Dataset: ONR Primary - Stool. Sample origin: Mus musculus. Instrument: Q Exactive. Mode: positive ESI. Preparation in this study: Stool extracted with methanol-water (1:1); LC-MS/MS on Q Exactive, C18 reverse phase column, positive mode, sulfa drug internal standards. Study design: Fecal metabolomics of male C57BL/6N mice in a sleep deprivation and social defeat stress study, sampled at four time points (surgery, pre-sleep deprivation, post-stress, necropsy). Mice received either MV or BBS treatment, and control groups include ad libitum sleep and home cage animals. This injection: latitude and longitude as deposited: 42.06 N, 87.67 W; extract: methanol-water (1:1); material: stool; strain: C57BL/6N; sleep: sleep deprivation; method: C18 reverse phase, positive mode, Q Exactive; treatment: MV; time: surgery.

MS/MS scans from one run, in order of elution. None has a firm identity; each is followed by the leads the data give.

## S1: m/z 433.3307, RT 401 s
add_peak(85.0650, 2) | add_peak(95.0850, 2) | add_peak(107.0852, 3) | add_peak(113.0597, 3) | add_peak(119.0854, 2) | add_peak(128.1116, 2) | add_peak(147.1164, 11) "C11H15+" | add_peak(149.1324, 3) | add_peak(159.1168, 3) | add_peak(161.1320, 30) "C12H17+" | add_peak(187.1474, 2) | add_peak(206.2438, 2) | add_peak(255.2102, 39) "C19H27+" | add_peak(273.2206, 100) "C19H29O+" | add_peak(274.2248, 10) | add_peak(301.2524, 2) | add_peak(329.8925, 3) | add_peak(357.2815, 4) | add_peak(415.3211, 18) "C27H43O3+ (H2O lost)" | add_peak(433.3310, 6) "C27H45O4+ precursor"
Annotation: [M+H]+ of C27H44O4; a weak lead is Barbourgenin, CC1C2C(CC3C4CCC5CC(O)CCC5(C)C4CCC32C)OC12CCC(CO)CO2 or something close to it.
Candidates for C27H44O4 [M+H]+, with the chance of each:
  Barbourgenin, CC1C2C(CC3C4CCC5CC(O)CCC5(C)C4CCC32C)OC12CCC(CO)CO2: 0.05
  CC1C2C(CC3C4CCC5CC(O)CCC5(C)C4CCC32C)OC12CCC(C)(O)CO2: 0.05
  CC1COC2(OC3CC4C5CCC6CC(O)CCC6(C)C5CCC4(C)C3C2C)C(O)C1: 0.04
  CC1COC(C2(O)OC3CC4C5CCC6CC(O)CCC6(C)C5CCC4(C)C3C2C)C1: 0.03
  other: 0.83

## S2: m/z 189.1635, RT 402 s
add_peak(53.9768, 3) | add_peak(59.9057, 3) | add_peak(81.0701, 10) "C6H9+" | add_peak(84.8848, 4) | add_peak(85.0675, 4) | add_peak(91.0544, 6) "C7H7+ (C7H14 lost)" | add_peak(93.0700, 4) "C7H9+ (C7H12 lost)" | add_peak(95.0855, 30) "C7H11+ (C7H10 lost)" | add_peak(105.0702, 17) "C8H9+ (C6H12 lost)" | add_peak(107.0855, 7) "C8H11+ (C6H10 lost)" | add_peak(119.0854, 31) "C9H11+ (C5H10 lost)" | add_peak(133.1010, 57) "C10H13+ (C4H8 lost)" | add_peak(139.0885, 4) | add_peak(147.1171, 36) "C11H15+ (C3H6 lost)" | add_peak(148.0869, 17) | add_peak(149.0231, 66) | add_peak(161.1325, 20) "C12H17+ (C2H4 lost)" | add_peak(172.0871, 4) | add_peak(189.1636, 100) "C14H21+ precursor"
Annotation: The ion is C14H21+.
Candidates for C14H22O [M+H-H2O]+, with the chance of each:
  C=C(C)C1CCC2(C)CCC(O)C=C2C1: 0.09
  CC1(O)CCC2C=CCC3C(C21)C3(C)C (in silico): 0.03
  CC1=CC2(C=CC(C)O2)C(C(C)C)CC1: 0.03
  other: 0.85

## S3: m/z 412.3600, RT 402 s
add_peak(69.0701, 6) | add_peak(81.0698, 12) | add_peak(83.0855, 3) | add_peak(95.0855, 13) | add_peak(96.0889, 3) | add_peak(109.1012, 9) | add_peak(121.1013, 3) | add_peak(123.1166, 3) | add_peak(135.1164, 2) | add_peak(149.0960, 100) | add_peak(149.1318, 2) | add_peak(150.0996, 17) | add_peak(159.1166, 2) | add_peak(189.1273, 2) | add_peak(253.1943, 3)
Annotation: By mass alone: 149.0960 C10H13O+, 109.1012 C8H13+, 95.0855 C7H11+, 81.0698 C6H9+, 69.0701 C5H9+. Candidate ion formulas, none certain: C25H50NOS+, score 0.31. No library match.
